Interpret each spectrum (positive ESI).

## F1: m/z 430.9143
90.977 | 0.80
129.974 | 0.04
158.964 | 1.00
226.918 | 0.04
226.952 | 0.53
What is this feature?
Probably not a sample metabolite as such: salt cluster ion, C6H6O12Na7+. Confidence 0.84. RT = 647 s

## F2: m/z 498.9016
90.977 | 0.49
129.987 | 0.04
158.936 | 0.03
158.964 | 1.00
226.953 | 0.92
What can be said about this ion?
Probably not a sample metabolite as such: salt cluster ion, C7H3O10F6Na6+. Confidence 0.96. RT = 650 s

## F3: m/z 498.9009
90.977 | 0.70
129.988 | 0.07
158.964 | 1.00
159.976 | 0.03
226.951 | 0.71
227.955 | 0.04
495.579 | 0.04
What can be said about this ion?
Probably not a sample metabolite as such: salt cluster ion, C7H3O10F6Na6+. Confidence 0.96. RT = 652 s

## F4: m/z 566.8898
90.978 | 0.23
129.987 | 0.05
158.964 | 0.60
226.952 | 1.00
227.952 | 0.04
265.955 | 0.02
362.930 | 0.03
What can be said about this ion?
Likely inorganic or metal-containing ion. Confidence 0.80. RT = 658 s

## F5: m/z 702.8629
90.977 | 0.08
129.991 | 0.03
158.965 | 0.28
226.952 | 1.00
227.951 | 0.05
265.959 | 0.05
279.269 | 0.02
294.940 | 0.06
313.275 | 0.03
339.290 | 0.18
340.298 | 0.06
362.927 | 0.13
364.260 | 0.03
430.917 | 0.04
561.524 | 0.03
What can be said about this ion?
Probably not a sample metabolite as such: salt cluster ion, C7H14O21P2Na9+. A better scan would help confirm this. Confidence 0.64. RT = 664 s

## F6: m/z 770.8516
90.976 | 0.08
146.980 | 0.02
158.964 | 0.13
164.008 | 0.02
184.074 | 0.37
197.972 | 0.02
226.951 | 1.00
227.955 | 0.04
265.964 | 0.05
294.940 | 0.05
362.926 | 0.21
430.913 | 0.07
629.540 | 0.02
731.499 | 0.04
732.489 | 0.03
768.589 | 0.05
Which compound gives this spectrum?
Probably not a sample metabolite as such: salt cluster ion, C11H7O18F6Na10+. Confidence 0.90. RT = 673 s

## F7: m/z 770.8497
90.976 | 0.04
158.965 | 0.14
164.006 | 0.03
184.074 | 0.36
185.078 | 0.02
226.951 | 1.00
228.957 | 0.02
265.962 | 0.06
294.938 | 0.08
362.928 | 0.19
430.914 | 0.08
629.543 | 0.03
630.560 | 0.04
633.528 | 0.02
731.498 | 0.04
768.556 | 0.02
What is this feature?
Probably not a sample metabolite as such: salt cluster ion, C11H7O18F6Na10+. Confidence 0.90. RT = 675 s

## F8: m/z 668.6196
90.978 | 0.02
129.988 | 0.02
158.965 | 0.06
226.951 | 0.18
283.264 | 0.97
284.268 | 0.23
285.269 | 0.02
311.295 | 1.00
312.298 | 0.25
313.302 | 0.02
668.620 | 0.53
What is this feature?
Ranked ion formulas (unconfirmed): C41H82NO5+, score 0.49. RT = 680 s

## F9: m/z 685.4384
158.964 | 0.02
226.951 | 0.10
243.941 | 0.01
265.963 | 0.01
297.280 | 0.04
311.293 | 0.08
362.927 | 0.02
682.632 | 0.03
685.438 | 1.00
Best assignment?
Composition C42H63NaO4P+; not identified further. Another ion of the same compound would help confirm this. RT = 680 s

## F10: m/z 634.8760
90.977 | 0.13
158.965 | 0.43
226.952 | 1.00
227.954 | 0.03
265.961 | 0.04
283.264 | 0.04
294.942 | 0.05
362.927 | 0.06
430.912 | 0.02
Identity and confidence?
Likely inorganic or metal-containing ion. Confidence 0.80. RT = 682 s

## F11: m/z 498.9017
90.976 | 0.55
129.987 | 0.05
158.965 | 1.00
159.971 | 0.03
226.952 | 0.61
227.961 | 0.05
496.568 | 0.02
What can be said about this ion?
Probably not a sample metabolite as such: salt cluster ion, C7H3O10F6Na6+. Confidence 0.96. RT = 683 s

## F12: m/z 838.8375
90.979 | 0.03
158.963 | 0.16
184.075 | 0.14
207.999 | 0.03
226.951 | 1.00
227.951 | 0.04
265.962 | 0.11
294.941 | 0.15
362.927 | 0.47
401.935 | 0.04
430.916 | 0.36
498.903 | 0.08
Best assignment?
Probably not a sample metabolite as such: salt cluster ion, C12H8O20F6Na11+. Confidence 0.89. RT = 684 s

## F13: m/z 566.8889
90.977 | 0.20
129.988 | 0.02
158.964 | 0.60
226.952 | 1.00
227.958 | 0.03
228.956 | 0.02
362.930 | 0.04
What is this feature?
Likely inorganic or metal-containing ion. Confidence 0.80. RT = 689 s

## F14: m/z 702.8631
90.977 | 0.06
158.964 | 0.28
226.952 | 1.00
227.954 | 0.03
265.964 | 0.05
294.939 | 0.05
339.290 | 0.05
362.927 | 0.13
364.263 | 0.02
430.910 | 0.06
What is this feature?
Probably not a sample metabolite as such: salt cluster ion, C7H14O21P2Na9+. A better scan would help confirm this. Confidence 0.66. RT = 693 s

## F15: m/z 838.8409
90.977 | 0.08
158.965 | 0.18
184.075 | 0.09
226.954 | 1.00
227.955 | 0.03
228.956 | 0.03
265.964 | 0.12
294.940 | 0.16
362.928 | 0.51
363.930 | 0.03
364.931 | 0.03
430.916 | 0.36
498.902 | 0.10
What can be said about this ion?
Probably not a sample metabolite as such: salt cluster ion, C12H8O20F6Na11+. Confidence 0.89. RT = 696 s

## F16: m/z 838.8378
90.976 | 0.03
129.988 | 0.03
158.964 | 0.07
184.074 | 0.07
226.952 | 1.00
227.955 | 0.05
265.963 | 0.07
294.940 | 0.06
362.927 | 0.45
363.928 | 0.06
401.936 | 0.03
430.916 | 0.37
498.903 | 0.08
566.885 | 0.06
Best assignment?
Probably not a sample metabolite as such: salt cluster ion, C12H8O20F6Na11+. Confidence 0.89. RT = 701 s

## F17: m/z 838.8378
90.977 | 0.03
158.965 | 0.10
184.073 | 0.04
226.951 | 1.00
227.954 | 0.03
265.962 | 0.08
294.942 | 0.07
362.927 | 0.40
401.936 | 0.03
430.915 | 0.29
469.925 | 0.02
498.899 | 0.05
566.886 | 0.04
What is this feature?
Probably not a sample metabolite as such: salt cluster ion, C12H8O20F6Na11+. Confidence 0.89. RT = 706 s

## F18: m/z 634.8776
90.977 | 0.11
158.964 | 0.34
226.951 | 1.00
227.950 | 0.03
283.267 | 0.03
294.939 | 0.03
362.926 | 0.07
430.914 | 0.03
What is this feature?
Likely inorganic or metal-containing ion. Confidence 0.80. RT = 711 s

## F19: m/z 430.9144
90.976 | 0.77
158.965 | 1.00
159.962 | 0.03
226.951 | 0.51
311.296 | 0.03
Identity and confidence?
Probably not a sample metabolite as such: salt cluster ion, C6H6O12Na7+. Confidence 0.84. RT = 712 s

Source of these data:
Organism or sample type: Mus musculus
Instrument: impact
Preparation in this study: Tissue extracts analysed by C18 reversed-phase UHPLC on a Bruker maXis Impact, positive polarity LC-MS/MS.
Material: uterus
Method: C18 RP-UHPLC positive maXis Impact
